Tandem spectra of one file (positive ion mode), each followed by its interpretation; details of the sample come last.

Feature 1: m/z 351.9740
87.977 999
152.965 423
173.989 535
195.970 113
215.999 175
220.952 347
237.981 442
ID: Reads as inorganic or metal-containing ion. Elutes at 672 s.

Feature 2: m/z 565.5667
281.295 291 C18H37N2+
282.279 979 C18H36NO+
299.305 250 C18H39N2O+
309.326 350 C20H41N2+
310.310 999 C20H40NO+
327.336 256 C20H43N2O+
565.566 139 C36H73N2O2+ precursor
ID: Likely N-[2-(hexadecanoylamino)ethyl]octadecanamide, CCCCCCCCCCCCCCCCCC(=O)NCCNC(=O)CCCCCCCCCCCCCCC or a close isomer (C36H72N2O2, [M+H]+). Class: Fatty Acyls. Elutes at 659 s.
Possible structures for C36H72N2O2 [M+H]+ (probability): N-[2-(hexadecanoylamino)ethyl]octadecanamide, CCCCCCCCCCCCCCCCCC(=O)NCCNC(=O)CCCCCCCCCCCCCCC 73%; something else 27%

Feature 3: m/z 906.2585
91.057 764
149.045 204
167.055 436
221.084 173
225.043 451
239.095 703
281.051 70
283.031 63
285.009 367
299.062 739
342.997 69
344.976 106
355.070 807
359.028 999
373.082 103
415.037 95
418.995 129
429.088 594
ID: Reads as siloxane background ion. Elutes at 677 s.

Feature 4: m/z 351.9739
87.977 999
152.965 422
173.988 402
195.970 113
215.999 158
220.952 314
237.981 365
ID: Reads as inorganic or metal-containing ion. Elutes at 646 s.

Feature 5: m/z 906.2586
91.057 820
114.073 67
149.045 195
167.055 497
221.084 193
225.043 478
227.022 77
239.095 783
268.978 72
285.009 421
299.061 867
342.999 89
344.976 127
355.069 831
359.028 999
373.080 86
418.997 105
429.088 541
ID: Reads as siloxane background ion. Elutes at 656 s.

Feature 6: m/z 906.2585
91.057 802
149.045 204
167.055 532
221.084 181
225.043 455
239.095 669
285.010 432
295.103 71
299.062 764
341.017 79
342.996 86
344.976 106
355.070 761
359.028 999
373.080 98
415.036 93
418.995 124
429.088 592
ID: Reads as siloxane background ion. Elutes at 672 s.

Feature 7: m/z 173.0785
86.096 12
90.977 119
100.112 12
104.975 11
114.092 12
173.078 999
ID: No confident match or formula. Elutes at 679 s.

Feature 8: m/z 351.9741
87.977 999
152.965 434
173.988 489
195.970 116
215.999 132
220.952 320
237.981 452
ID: Reads as inorganic or metal-containing ion. Elutes at 682 s.

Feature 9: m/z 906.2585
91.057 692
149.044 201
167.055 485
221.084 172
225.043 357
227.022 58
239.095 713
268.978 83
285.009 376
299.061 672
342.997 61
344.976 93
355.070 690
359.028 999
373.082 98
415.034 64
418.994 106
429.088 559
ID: Reads as siloxane background ion. Elutes at 651 s.

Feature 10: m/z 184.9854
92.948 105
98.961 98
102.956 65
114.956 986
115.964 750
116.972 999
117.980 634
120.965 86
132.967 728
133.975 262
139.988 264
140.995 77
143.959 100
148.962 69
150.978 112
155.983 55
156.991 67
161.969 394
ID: Reads as inorganic or metal-containing ion. Elutes at 674 s.

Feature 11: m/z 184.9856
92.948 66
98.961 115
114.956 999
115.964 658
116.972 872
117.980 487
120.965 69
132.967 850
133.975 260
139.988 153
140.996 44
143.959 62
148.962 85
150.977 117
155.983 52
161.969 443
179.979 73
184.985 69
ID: Reads as inorganic or metal-containing ion. Elutes at 655 s.

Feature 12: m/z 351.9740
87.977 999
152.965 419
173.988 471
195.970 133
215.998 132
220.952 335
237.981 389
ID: Reads as inorganic or metal-containing ion. Elutes at 651 s.

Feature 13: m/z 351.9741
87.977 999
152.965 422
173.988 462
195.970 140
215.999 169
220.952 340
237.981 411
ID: Reads as inorganic or metal-containing ion. Elutes at 687 s.

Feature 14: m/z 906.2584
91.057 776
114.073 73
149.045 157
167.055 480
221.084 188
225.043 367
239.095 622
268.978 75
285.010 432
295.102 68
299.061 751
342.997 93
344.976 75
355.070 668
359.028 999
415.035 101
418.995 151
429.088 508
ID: Reads as siloxane background ion. Elutes at 683 s.

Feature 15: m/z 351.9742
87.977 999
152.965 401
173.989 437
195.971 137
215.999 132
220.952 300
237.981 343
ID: Reads as inorganic or metal-containing ion. Elutes at 703 s.

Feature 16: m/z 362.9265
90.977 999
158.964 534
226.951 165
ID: Reads as inorganic or metal-containing ion. Elutes at 699 s.

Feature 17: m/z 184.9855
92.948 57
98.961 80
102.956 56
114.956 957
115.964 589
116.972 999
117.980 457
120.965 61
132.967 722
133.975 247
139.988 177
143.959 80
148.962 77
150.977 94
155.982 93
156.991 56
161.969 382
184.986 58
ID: Reads as inorganic or metal-containing ion. Elutes at 650 s.

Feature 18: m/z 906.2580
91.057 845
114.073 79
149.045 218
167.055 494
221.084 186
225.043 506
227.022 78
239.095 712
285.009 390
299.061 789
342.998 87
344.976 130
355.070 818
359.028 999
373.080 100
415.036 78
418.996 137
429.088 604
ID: Reads as siloxane background ion. Elutes at 662 s.

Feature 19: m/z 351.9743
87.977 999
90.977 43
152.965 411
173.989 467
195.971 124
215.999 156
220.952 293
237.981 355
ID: Reads as inorganic or metal-containing ion. Elutes at 661 s.

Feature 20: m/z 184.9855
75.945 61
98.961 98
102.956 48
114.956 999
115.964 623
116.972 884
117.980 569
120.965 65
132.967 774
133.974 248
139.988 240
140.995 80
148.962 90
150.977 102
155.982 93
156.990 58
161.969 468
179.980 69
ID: Reads as inorganic or metal-containing ion. Elutes at 645 s.

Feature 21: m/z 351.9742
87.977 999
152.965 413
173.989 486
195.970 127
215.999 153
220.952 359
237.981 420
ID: Reads as inorganic or metal-containing ion. Elutes at 693 s.

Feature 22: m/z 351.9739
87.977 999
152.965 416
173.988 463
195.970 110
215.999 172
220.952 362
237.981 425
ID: Reads as inorganic or metal-containing ion. Elutes at 677 s.

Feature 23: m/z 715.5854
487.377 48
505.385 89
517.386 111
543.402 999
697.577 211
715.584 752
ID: Tentative formulas, best first: C40H79N2O8+ 0.45; C43H80NaO6+ 0.27. Elutes at 647 s.

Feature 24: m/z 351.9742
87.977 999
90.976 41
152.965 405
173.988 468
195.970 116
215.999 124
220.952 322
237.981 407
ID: Reads as inorganic or metal-containing ion. Elutes at 656 s.

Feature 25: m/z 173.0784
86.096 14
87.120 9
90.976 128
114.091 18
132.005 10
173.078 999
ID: Not annotated. Elutes at 685 s.

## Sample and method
Organism: Tunicata
Acquired on: Q Exactive
Preparation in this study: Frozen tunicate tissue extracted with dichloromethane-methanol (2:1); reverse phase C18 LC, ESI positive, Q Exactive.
Material: tunicate tissue
Extract: dichloromethane-methanol (2:1)
Strain: Didemnum sp - Orange
Method: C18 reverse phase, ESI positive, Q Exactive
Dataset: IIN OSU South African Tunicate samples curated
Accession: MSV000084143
